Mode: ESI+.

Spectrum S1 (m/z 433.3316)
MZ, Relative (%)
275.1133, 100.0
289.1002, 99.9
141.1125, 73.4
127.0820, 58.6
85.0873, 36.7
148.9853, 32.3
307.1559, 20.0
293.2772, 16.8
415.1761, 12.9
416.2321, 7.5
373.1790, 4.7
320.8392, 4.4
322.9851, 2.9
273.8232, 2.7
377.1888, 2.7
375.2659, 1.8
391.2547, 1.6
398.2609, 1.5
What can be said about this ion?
Ion formula probably C27H45O4+. A better scan would help confirm this. Much of the strong signal is not assigned to this ion. It comes off at 15.0 min.

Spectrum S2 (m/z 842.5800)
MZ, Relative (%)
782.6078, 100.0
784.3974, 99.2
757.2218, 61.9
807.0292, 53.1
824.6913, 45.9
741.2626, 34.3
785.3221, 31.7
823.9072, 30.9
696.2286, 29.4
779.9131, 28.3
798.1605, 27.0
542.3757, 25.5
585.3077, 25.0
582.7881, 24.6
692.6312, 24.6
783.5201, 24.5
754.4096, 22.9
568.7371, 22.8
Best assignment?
Ion formula probably C50H76N5O6+. Another ion of the same compound would help confirm this. It comes off at 14.5 min.

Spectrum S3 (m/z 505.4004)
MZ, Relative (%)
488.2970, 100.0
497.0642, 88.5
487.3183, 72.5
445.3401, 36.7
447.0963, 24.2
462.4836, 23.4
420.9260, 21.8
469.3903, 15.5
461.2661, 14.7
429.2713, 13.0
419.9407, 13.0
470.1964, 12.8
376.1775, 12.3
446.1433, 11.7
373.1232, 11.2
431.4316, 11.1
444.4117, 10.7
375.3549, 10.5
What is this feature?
Ion formula probably C30H53N2O4+. A better scan would help confirm this. Much of the strong signal is not assigned to this ion. It comes off at 14.9 min.

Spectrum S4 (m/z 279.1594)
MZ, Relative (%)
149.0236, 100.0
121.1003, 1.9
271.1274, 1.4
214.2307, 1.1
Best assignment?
C16H23O4+; most likely C16H22O4 as [M+H]+. No structure assigned. Class: Benzene and substituted derivatives. It comes off at 14.7 min.
Candidates for C16H22O4 [M+H]+, with the chance of each: Dibutyl phthalate, CCCCOC(=O)c1ccccc1C(=O)OCCCC: 30% | Octyl hydrogen phthalate, CCCCCCCCOC(=O)c1ccccc1C(=O)O: 9% | Diisobutyl phthalate, CC(C)COC(=O)c1ccccc1C(=O)OCC(C)C: 6% | none of these: 55%

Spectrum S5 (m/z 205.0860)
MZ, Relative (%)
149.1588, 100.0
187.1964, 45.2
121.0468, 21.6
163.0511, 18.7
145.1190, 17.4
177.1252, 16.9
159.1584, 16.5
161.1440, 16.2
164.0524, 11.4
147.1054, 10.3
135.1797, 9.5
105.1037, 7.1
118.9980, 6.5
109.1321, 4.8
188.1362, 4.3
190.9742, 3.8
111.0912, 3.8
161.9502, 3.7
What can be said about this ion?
Ion formula probably C12H13O3+. A better scan would help confirm this. Much of the strong signal is not assigned to this ion. It comes off at 14.4 min.

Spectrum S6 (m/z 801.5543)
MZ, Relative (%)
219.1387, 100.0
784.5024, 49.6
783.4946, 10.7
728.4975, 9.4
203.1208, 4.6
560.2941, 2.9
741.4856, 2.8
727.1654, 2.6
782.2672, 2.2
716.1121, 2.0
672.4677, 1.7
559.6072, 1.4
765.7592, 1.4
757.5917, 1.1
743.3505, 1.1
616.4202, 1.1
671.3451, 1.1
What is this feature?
[M+NH4]+ of C48H69N3O6; best candidate, uncertain: Irganox 3114, CC(C)(C)c1cc(Cn2c(=O)n(Cc3cc(C(C)(C)C)c(O)c(C(C)(C)C)c3)c(=O)n(Cc3cc(C(C)(C)C)c(O)c(C(C)(C)C)c3)c2=O)cc(C(C)(C)C)c1O. A better scan would help confirm this. It comes off at 14.5 min.
Candidates for C48H69N3O6 [M+NH4]+, with the chance of each: Irganox 3114, CC(C)(C)c1cc(Cn2c(=O)n(Cc3cc(C(C)(C)C)c(O)c(C(C)(C)C)c3)c(=O)n(Cc3cc(C(C)(C)C)c(O)c(C(C)(C)C)c3)c2=O)cc(C(C)(C)C)c1O: 56% | none of these: 44%

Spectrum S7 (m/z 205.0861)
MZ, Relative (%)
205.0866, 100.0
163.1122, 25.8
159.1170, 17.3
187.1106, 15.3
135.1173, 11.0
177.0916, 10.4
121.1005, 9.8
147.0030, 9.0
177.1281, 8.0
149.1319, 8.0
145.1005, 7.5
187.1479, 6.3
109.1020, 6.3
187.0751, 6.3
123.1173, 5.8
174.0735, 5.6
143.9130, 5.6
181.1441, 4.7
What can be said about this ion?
Precursor loses H2O to 187.0751, CO to 177.0916. Ion formula probably C12H13O3+. A better scan would help confirm this. It comes off at 14.8 min.

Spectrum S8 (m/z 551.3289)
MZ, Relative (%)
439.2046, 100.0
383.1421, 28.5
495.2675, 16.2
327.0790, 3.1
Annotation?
Precursor loses C4H8 to 495.2675. [M+H]+ of C34H47O4P; best candidate, uncertain: bis(2,4-ditert-butylphenyl) phenyl phosphate, CC(C)(C)c1ccc(OP(=O)(Oc2ccccc2)Oc2ccc(C(C)(C)C)cc2C(C)(C)C)c(C(C)(C)C)c1. Class: Organic phosphoric acids and derivatives. It comes off at 14.9 min.
Candidates for C34H47O4P [M+H]+, with the chance of each: bis(2,4-ditert-butylphenyl) phenyl phosphate, CC(C)(C)c1ccc(OP(=O)(Oc2ccccc2)Oc2ccc(C(C)(C)C)cc2C(C)(C)C)c(C(C)(C)C)c1: 55% | none of these: 45%

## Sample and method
Organism or sample type: Homo sapiens
Instrument: LTQ Velos ETD
This injection: method: LC-MS/MS lipidomics, positive mode; clinical group: reference population, no known metabolic disease; material: cerebrospinal fluid
Project: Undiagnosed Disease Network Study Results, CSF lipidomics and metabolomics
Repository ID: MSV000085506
